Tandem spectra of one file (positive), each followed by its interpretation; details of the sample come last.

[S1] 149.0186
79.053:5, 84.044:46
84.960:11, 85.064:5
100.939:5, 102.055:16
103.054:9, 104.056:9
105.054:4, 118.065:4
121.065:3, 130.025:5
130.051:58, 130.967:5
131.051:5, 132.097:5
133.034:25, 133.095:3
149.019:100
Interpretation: Not annotated. Elutes at 0.4 min.

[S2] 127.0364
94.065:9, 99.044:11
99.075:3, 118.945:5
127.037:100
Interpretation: Best ion formula, uncertain: C4H8NaO3+. This scan alone may not settle the call. Elutes at 0.4 min.

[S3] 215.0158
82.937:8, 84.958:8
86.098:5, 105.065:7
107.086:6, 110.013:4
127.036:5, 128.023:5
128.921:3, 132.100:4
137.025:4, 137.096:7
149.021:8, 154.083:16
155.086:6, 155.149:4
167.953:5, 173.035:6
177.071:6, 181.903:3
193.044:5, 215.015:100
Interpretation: Not annotated. Elutes at 0.5 min.

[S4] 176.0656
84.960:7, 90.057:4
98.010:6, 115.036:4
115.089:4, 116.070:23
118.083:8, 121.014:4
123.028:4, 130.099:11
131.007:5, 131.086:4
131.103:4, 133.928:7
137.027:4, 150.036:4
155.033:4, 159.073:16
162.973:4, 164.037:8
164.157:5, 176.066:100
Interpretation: Neutral losses: C2H7N to 131.007. By mass alone: 131.086 C10H11+. Elutes at 0.5 min.

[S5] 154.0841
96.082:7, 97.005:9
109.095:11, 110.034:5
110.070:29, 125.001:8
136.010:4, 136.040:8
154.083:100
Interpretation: Best ion formula, uncertain: C6H13NNaO2+. This scan alone may not settle the call. Elutes at 0.5 min.

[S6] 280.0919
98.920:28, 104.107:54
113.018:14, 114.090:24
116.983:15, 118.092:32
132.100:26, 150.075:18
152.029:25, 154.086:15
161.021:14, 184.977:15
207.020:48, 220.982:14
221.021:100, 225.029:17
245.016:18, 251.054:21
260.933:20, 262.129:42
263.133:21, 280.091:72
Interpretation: Best ion formula, uncertain: C8H20NNaO6P+. Some main peaks are unassigned, so the spectrum may be mixed. Elutes at 0.5 min.

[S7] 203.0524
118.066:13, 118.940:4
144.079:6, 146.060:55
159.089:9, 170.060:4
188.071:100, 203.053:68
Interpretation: Probably not a sample metabolite as such: calcium adduct ion, CaC6H15N2OS+. Confidence 0.57. Elutes at 0.6 min.

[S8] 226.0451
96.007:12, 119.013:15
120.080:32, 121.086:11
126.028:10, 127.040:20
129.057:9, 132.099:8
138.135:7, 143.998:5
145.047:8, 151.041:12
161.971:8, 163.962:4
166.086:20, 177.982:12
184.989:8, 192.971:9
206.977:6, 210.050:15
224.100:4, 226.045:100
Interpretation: No annotation. Elutes at 0.6 min.

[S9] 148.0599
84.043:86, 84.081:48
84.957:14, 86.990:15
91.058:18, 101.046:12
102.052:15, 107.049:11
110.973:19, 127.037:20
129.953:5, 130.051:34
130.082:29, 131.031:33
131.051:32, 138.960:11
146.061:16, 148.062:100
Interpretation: Neutral losses: CH2O2 + H2O to 84.043. Elutes at 0.6 min.

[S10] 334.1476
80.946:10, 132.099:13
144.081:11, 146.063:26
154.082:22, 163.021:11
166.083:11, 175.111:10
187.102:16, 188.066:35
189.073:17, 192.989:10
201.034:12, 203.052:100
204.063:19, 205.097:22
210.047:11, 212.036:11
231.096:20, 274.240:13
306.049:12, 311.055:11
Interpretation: Ion C18H24NO3S+, likely [M+H]+ of C18H23NO3S; structure open. This scan alone may not settle the call. Confidence 0.78. Elutes at 0.6 min.

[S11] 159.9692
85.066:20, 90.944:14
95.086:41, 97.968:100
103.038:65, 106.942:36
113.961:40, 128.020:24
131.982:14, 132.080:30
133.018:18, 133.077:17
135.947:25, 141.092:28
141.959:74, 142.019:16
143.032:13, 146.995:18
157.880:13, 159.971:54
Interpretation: Best ion formula, uncertain: C4H2NO4S+. This scan alone may not settle the call. Elutes at 0.7 min.

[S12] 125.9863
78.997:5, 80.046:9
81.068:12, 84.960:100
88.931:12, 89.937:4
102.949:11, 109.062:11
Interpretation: Likely inorganic or metal-containing ion. Confidence 0.65. Elutes at 0.7 min.

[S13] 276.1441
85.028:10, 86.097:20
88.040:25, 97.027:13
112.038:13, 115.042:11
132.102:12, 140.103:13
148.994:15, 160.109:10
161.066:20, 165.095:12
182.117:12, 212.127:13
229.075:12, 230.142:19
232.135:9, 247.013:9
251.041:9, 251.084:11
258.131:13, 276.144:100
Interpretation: Best ion formula, uncertain: C12H22NO6+. Elutes at 0.8 min.

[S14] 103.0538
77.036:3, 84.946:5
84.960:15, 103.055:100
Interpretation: Best ion formula, uncertain: C8H7+. This scan alone may not settle the call. Elutes at 0.8 min.

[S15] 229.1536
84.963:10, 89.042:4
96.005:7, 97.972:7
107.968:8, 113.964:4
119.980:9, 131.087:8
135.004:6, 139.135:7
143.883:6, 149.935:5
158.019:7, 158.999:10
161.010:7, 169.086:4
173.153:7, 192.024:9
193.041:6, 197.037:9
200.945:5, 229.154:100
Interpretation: Best ion formula, uncertain: C11H21N2O3+. This scan alone may not settle the call. Elutes at 0.8 min.

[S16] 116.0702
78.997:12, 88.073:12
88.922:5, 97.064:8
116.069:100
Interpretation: Best ion formula, uncertain: C5H10NO2+. This scan alone may not settle the call. Elutes at 0.8 min.

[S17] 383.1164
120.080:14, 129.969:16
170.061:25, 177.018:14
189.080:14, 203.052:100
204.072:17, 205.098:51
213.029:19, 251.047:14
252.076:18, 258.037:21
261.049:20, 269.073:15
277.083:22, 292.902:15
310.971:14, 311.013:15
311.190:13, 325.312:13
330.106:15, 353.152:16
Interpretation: Neutral losses: C6H12O6 to 203.052. By mass alone: 120.080 C8H10N+. Elutes at 0.8 min.

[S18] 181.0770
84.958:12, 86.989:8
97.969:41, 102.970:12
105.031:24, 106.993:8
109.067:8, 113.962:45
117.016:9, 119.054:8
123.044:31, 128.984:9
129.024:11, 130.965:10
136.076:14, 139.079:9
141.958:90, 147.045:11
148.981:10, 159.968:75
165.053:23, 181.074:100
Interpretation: No confident match or formula. Elutes at 0.8 min.

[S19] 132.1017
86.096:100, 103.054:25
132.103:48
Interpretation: Tentatively Leucine, CC(C)CC(N)C(=O)O or a related isomer (C6H13NO2, [M+H]+). This scan alone may not settle the call. Confidence 0.56. Elutes at 0.9 min.
Possible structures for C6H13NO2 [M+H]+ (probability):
- 56% Leucine, CC(C)CC(N)C(=O)O
- 5% Isoleucine, CCC(C)C(N)C(=O)O
- 39% other

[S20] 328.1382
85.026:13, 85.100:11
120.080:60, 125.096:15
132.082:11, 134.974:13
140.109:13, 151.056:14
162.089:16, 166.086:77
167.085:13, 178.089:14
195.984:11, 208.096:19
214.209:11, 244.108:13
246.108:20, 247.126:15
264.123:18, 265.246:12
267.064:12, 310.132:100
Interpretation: Composition C15H22NO7+; not identified further. This scan alone may not settle the call. Elutes at 1.1 min.

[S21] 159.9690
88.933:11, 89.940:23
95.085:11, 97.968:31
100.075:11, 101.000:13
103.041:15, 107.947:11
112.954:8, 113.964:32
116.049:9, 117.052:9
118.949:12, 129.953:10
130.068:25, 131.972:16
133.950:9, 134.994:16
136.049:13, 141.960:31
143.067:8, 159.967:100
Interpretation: Neutral losses: CH2O2 to 113.964. Elutes at 1.1 min.

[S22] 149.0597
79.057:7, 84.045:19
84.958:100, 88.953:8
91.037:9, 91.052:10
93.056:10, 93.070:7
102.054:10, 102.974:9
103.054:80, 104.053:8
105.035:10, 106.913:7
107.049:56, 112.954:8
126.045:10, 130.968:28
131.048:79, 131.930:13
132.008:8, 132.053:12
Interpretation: Composition C9H9O2+; not identified further. This scan alone may not settle the call. Elutes at 1.2 min.

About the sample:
Source: Homo sapiens
Instrument: maXis 4G
Preparation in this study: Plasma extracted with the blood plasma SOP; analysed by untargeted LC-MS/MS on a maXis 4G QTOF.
Material: blood plasma
Clinical group: healthy
Title: Nobel twin study blood plasma
Tags: blood, serum, twins, NAFLD, Cirrhosis
MassIVE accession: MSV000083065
